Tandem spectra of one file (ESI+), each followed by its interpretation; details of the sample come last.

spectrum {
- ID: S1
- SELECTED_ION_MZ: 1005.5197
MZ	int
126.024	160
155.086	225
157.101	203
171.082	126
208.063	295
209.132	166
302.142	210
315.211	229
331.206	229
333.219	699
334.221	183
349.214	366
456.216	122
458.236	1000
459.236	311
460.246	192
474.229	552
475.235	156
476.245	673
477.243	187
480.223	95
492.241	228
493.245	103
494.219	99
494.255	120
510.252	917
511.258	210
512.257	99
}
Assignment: Fragments with one fitting formula: 157.101 C12H13+, 155.086 C12H11+. Retention 2.8 min.

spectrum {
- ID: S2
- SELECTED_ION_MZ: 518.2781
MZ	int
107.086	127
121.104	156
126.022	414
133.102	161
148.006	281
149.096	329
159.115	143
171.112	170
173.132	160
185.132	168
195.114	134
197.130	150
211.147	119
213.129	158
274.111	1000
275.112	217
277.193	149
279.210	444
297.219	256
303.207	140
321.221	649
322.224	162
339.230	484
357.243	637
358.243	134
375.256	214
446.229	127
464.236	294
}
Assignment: Fragments with one fitting formula: 107.086 C8H11+. Retention 2.8 min.

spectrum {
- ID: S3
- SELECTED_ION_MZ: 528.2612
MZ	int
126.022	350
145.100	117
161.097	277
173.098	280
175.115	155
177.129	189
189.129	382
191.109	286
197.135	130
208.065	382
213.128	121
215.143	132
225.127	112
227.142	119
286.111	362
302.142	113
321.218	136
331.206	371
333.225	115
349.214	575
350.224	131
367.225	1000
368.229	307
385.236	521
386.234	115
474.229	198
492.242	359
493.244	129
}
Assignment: Ion formula probably C26H42NO8S+. This spectrum alone may not be enough to confirm it. Retention 3.0 min.
Peaks:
- 126.022: C2H8NO3S+
- 145.100: C11H13+
- 173.098: C9H17OS+
- 175.115: C9H19OS+
- 177.129: C9H21OS+
- 189.129: C10H21OS+
- 191.109: C9H19O2S+
- 197.135: C12H21S+
- 208.065: C7H14NO4S+
- 213.128: C15H17O+
- 215.143: C15H19O+
- 225.127: C16H17O+
- 227.142: C16H19O+
- 286.111: C13H20NO4S+
- 302.142: C14H24NO4S+
- 349.214: C24H29O2+
- 367.225: C24H31O3+
- 385.236: C24H33O4+
- 474.229: C26H36NO5S+ loss of 3 H2O
- 492.242: C26H38NO6S+ loss of 2 H2O

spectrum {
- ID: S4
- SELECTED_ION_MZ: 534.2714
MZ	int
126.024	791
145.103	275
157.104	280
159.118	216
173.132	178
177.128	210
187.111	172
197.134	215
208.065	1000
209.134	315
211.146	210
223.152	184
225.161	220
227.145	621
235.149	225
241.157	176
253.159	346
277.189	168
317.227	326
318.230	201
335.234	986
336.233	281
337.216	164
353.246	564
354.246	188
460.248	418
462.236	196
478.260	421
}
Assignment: Ion C28H40NO9+, likely [M+H]+ of C28H39NO9; structure open. This scan alone may not settle the call. Retention 3.0 min.
Peaks:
- 173.132: C13H17+
- 177.128: C12H17O+
- 187.111: C13H15O+
- 209.134: C16H17+
- 211.146: C16H19+
- 235.149: C18H19+
- 241.157: C17H21O+
- 253.159: C18H21O+
- 317.227: C24H29+
- 335.234: C24H31O+
- 336.233: C23H30NO+
- 337.216: C23H29O2+
- 353.246: C24H33O2+

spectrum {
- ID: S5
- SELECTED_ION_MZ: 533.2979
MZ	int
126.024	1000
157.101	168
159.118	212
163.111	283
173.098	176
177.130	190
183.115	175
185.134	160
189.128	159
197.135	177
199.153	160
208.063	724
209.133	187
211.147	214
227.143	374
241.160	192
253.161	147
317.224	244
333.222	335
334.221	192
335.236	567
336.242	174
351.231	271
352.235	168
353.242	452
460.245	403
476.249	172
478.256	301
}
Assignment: Fragments with one fitting formula: 159.118 C12H15+. Retention 3.0 min.

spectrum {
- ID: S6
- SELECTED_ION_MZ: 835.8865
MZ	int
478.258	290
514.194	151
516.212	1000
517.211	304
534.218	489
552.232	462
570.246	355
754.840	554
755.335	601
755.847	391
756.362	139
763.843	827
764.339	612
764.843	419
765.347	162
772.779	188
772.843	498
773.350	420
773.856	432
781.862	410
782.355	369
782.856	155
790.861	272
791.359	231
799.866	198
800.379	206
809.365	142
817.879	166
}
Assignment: Mass differences fit H2O to 817.879, 2 H2O to 799.866, CH3NO to 790.861. Retention 3.6 min.

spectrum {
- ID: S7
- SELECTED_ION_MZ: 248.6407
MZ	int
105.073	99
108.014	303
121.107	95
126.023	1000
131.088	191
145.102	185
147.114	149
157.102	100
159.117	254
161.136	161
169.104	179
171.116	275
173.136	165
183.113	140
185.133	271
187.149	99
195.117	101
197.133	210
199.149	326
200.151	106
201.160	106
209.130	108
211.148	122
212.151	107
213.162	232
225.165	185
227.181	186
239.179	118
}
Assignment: Not annotated. Retention 3.6 min.

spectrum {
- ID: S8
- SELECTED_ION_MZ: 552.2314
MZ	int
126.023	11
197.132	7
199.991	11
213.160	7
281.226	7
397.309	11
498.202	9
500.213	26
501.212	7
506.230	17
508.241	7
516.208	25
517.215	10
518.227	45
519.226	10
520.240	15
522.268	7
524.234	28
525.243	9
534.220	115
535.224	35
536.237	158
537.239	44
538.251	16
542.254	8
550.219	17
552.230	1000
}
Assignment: Candidate ion formulas, none certain: C27H35N3NaO8+ (73% of fragment height); C28H43BrNO5+ (77% of fragment height). The first would be C27H35N3O8 as [M+Na]+. Assuming C27H35N3NaO8+: assigned ions: 534.220 C27H33N3NaO7+, 524.234 C26H35N3NaO7+, 508.241 C26H35N3NaO6+, 506.230 C26H33N3NaO6+, 199.991 C3H3N3NaO6+, 197.132 C15H17+. Mass differences fit H2O to 534.220, CO to 524.234, 2 H2O to 516.208. Retention 3.7 min.

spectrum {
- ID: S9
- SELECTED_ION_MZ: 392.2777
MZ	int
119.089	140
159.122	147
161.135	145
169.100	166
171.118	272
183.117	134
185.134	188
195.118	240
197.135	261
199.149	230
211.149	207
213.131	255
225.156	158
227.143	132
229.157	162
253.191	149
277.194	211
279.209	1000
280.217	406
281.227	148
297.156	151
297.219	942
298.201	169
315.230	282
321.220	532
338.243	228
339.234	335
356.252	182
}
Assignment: Ion formula probably C23H38NO4+. Retention 4.1 min.
Peaks:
- 169.100: C13H13+
- 171.118: C13H15+
- 183.117: C14H15+
- 185.134: C14H17+
- 195.118: C15H15+
- 199.149: C15H19+
- 211.149: C16H19+
- 229.157: C16H21O+
- 277.194: C21H25+
- 279.209: C21H27+
- 281.227: C21H29+
- 297.219: C21H29O+ loss of C2H9NO3
- 298.201: C16H28NO4+ loss of C7H10
- 315.230: C21H31O2+ loss of C2H7NO2
- 321.220: C23H29O+ loss of H9NO3

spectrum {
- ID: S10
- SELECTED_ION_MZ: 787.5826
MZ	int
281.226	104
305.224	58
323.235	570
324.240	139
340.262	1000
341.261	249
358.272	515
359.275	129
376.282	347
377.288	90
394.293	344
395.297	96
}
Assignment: Ion formula probably C46H79N2O8+. Another ion of the same compound would help confirm this. Retention 4.2 min.
Peaks:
- 281.226: C21H29+
- 340.262: C23H34NO+
- 341.261: C22H33N2O+
- 358.272: C23H36NO2+
- 376.282: C23H38NO3+
- 394.293: C23H40NO4+

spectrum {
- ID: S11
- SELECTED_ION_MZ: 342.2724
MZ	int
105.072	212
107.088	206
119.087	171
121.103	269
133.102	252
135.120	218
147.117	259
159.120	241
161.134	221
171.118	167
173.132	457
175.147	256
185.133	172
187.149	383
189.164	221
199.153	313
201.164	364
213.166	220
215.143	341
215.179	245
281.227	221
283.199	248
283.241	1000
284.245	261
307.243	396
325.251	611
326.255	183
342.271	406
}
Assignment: Mass differences fit C3H9N to 283.199. Retention 4.8 min.

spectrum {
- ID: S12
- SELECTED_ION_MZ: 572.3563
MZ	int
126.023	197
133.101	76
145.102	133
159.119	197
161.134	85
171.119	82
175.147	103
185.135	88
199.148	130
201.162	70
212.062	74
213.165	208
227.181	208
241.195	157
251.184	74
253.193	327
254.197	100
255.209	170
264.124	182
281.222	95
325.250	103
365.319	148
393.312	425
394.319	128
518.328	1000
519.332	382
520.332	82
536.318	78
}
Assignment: Ion C30H54NO7S+, likely [M+H]+ of C30H53NO7S; structure open. Class: Steroids and steroid derivatives. Retention 5.0 min.
Structure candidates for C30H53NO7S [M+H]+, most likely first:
- CC(CCC(C)C1CCC2C3C(O)CC4CC(O)CCC4(C)C3CC(O)C12C)C(C)C(=O)NCCS(=O)(=O)O (in silico): 0.11
- CC(C)C(CCC(C)C1CCC2C3C(O)CC4CC(O)CCC4(C)C3CC(O)C12C)C(=O)NCCS(=O)(=O)O (in silico): 0.03
- none of these: 0.86
Peaks:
- 126.023: C2H8NO3S+
- 133.101: C10H13+
- 145.102: C11H13+
- 159.119: C9H19S+
- 161.134: C9H21S+
- 171.119: C10H19S+
- 175.147: C13H19+
- 185.135: C11H21S+
- 199.148: C15H19+
- 201.162: C15H21+
- 241.195: C18H25+
- 253.193: C19H25+
- 255.209: C19H27+
- 264.124: C14H18NO4+
- 365.319: C27H41+
- 393.312: C28H41O+
- 394.319: C20H44NO6+
- 518.328: C30H48NO4S+ loss of 3 H2O

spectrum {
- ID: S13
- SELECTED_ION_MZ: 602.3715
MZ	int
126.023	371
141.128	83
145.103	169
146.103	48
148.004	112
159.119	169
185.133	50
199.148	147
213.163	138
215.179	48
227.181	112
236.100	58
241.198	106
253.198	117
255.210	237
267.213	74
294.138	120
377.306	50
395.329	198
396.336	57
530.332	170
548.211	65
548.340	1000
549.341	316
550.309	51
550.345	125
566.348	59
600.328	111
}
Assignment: Mass differences fit 3 H2O to 548.340. Fragments with one fitting formula: 141.128 C9H17O+. Retention 5.2 min.

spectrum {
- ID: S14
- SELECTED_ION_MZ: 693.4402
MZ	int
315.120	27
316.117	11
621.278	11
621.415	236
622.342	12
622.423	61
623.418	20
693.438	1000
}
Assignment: Ion formula probably C33H66NaO13+. Retention 5.5 min.
Structure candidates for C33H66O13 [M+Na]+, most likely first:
- CC(O)COC(C)COC(C)COC(C)COC(C)COC(C)COC(C)COC(C)COC(C)COC(C)COCCC(=O)O: 0.49
- none of these: 0.51

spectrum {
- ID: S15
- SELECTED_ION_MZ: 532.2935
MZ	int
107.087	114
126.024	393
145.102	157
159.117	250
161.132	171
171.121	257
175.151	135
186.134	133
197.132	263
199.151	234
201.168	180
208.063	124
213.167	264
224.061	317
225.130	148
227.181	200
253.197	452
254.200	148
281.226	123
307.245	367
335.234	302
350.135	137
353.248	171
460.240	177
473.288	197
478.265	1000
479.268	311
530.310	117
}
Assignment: Ion C26H46NO8S+, likely [M+H]+ of C26H45NO8S; structure open. Class: Steroids and steroid derivatives. Retention 5.6 min.
Structure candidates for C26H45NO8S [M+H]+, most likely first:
- CC(CC(O)C(=O)NCCS(=O)(=O)O)C1CCC2C3C(O)CC4CC(O)CCC4(C)C3CC(O)C12C: 0.45
- CC(CC(O)C(=O)NCCS(=O)(=O)O)C1CC(O)C2C3C(O)CC4CC(O)CCC4(C)C3CCC12C: 0.07
- none of these: 0.48
Peaks:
- 145.102: C11H13+
- 159.117: C12H15+
- 161.132: C12H17+
- 171.121: C10H19S+
- 175.151: C10H23S+
- 197.132: C15H17+
- 199.151: C12H23S+
- 201.168: C12H25S+
- 208.063: C7H14NO4S+
- 213.167: C13H25S+
- 225.130: C13H21OS+
- 227.181: C14H27S+
- 253.197: C16H29S+
- 281.226: C21H29+
- 335.234: C24H31O+
- 478.265: C26H40NO5S+ loss of 3 H2O

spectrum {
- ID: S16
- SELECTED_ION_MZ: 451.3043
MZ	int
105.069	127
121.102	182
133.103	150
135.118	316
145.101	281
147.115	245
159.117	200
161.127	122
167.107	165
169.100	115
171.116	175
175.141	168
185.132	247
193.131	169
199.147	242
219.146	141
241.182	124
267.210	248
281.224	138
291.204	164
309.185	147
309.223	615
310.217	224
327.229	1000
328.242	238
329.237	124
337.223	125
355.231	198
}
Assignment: Fragments with one fitting formula: 159.117 C12H15+, 145.101 C11H13+, 135.118 C10H15+, 121.102 C9H13+. Retention 5.6 min.

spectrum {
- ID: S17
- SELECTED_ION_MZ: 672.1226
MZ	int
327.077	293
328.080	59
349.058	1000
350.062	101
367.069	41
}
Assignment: Candidate ion formulas, none certain: C30H26NO17+ (100% of fragment height). Retention 6.0 min.

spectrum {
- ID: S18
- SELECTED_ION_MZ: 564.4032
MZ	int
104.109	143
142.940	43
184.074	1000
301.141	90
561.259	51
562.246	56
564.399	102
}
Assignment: Ion C29H59NO7P+, likely [M+H]+ of C29H58NO7P; structure open. Retention 6.8 min.
Peaks:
- 184.074: C5H15NO4P+
- 564.399: C29H59NO7P+ (precursor)

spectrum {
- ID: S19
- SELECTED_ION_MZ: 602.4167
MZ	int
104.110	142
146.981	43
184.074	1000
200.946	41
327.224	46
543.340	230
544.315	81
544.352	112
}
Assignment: Tentatively the lipid LPC 24:3 (C32H60NO7P, [M+H]+). Retention 7.6 min.
Peaks:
- 543.340: C29H52O7P+ loss of C3H9N

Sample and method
Source given for the study: animalia
Mass spectrometer: maXis
Preparation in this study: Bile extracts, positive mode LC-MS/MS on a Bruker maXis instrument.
Method: positive mode LC-MS/MS, maXis
Material: bile
Data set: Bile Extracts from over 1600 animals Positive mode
